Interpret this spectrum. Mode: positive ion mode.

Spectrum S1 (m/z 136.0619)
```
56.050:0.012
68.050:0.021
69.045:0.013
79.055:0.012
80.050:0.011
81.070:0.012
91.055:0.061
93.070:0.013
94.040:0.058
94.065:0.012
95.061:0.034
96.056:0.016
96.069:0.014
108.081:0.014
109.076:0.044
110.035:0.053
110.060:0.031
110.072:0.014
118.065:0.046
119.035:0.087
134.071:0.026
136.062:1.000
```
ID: Composition C5H6N5+; not identified further. It comes off at 3.7 min.

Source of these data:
Instrument: Q Exactive Plus
Preparation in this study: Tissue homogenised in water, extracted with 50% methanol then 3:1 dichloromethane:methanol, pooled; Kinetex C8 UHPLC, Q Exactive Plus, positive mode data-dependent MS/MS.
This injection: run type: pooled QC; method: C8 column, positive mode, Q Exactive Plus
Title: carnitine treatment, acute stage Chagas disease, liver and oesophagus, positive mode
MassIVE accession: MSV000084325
